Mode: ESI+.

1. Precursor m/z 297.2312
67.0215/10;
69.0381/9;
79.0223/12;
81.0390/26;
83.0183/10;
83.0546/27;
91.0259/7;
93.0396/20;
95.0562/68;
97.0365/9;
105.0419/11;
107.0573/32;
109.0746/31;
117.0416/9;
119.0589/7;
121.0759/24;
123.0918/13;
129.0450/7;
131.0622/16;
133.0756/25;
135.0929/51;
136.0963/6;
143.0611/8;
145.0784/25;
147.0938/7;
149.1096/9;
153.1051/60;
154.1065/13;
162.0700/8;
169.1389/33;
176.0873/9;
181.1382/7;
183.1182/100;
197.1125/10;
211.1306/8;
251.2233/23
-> Fragments with one fitting formula: 129.0450 C8H5N2+, 123.0918 C7H11N2+, 121.0759 C7H9N2+. Formula: undetermined. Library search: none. tR 5.4 min.

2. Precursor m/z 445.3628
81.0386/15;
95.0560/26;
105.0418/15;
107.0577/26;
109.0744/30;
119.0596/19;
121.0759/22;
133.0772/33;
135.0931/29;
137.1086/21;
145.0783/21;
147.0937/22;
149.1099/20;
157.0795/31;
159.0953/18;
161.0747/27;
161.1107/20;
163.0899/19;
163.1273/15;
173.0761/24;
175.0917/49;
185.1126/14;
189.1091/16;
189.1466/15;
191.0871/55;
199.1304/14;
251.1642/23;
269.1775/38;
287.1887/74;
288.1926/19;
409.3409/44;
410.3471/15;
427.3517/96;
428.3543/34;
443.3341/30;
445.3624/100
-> Mass differences fit H2O to 427.3517, 2 H2O to 409.3409. Fragments with one fitting formula: 121.0759 C7H9N2+. Formula: undetermined. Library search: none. tR 5.5 min.

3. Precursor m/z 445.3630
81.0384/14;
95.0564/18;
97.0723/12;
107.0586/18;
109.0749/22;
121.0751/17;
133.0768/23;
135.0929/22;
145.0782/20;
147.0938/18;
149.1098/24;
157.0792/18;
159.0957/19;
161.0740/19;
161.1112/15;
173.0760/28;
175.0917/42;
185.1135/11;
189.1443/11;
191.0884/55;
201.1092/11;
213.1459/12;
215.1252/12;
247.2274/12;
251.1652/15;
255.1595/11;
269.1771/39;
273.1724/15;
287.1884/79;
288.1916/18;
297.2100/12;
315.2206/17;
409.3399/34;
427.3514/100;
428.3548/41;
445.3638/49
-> Mass differences fit H2O to 427.3514, 2 H2O to 409.3399. Formula: undetermined. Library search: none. tR 5.5 min.

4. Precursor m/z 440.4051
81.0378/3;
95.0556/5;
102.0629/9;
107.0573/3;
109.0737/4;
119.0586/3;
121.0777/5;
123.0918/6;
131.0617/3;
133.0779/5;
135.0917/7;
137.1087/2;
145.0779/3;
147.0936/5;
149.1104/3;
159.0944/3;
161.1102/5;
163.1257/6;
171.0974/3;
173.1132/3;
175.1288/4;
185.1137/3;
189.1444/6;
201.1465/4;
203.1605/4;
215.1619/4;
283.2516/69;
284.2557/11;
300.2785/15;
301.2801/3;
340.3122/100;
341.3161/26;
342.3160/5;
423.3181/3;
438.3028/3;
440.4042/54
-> Fragments with one fitting formula: 135.0917 C8H11N2+, 123.0918 C7H11N2+. Formula: undetermined. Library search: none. tR 5.6 min.

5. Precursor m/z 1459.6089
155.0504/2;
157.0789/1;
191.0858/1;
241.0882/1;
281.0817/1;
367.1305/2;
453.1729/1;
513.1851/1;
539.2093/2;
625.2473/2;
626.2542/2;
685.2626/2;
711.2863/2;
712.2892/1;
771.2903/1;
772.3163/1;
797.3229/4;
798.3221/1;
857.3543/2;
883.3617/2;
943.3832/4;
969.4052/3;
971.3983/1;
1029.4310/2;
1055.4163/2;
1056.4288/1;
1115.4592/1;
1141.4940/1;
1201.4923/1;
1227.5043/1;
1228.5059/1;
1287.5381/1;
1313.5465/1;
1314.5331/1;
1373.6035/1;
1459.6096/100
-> Mass differences fit C3H2O3 to 1373.6035, C6H10O4 to 1313.5465. Formula: undetermined. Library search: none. tR 5.6 min.

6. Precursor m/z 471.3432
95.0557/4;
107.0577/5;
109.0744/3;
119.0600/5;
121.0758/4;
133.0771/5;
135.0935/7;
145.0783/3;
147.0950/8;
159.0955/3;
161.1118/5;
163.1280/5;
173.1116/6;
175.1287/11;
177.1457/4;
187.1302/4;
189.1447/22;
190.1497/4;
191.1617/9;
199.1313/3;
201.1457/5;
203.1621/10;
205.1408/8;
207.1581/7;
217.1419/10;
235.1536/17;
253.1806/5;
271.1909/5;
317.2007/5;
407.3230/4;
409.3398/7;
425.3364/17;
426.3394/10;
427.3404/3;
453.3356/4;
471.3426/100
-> Mass differences fit CH2O2 to 425.3364. Fragments with one fitting formula: 121.0758 C7H9N2+, 119.0600 C7H7N2+. Formula: undetermined. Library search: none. tR 5.2 min.

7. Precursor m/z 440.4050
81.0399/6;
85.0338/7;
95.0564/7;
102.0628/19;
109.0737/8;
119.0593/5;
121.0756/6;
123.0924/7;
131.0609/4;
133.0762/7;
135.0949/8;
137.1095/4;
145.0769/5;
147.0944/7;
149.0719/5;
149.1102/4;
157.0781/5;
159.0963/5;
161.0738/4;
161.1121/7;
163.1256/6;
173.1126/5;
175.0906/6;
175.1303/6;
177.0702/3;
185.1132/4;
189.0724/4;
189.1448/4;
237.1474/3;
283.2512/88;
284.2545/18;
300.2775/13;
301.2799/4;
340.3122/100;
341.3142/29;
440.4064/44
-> Fragments with one fitting formula: 121.0756 C7H9N2+. Formula: undetermined. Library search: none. tR 5.6 min.

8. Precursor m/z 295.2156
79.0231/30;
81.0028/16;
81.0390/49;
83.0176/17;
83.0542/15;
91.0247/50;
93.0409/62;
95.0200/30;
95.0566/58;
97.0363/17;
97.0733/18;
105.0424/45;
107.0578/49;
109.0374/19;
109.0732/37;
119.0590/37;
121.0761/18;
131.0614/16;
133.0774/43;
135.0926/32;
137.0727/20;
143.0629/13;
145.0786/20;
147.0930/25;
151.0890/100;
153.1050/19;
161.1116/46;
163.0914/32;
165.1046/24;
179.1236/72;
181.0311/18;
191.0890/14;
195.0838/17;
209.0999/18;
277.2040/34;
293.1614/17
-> Mass differences fit H2O to 277.2040. Fragments with one fitting formula: 121.0761 C7H9N2+. Formula: undetermined. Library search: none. tR 5.2 min.

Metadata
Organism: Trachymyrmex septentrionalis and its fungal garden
Acquired on: impact HD
Study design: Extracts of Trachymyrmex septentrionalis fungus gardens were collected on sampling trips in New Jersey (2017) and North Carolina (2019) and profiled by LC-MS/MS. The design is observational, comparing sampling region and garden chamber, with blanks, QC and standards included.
Latitude and longitude as deposited: 39.71 N, 74.66 W
Extract: dichloromethane:methanol 2:1
Chamber: bottom
Material: fungus garden
Data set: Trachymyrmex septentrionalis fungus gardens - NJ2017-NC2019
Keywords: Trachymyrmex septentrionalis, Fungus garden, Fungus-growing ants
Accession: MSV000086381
